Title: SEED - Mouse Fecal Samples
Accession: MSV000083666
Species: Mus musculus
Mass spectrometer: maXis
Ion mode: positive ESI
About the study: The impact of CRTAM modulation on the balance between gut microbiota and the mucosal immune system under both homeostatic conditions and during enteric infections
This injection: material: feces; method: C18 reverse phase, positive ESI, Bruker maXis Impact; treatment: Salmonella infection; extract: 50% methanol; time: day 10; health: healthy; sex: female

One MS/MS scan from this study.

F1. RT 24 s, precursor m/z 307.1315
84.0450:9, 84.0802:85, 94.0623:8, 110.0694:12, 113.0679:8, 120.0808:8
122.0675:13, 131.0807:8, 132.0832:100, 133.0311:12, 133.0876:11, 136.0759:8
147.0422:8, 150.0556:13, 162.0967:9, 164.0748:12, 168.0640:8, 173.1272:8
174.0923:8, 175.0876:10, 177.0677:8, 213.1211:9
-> Tentative composition C12H23N2O5S+. Confidence 0.58.
Annotated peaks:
m/z 213.1211 C10H17N2O3+ (C2H6O2S lost)
m/z 177.0677 C6H13N2O2S+
m/z 175.0876 C7H15N2OS+
m/z 174.0923 C8H16NOS+
m/z 173.1272 C8H17N2O2+
m/z 168.0640 C8H10NO3+
m/z 147.0422 C9H7O2+
m/z 136.0759 C8H10NO+
m/z 133.0311 C5H9O2S+
m/z 132.0832 C6H14NS+
m/z 131.0807 C5H11N2O2+
m/z 120.0808 C8H10N+
m/z 84.0802 C5H10N+
m/z 84.0450 C4H6NO+
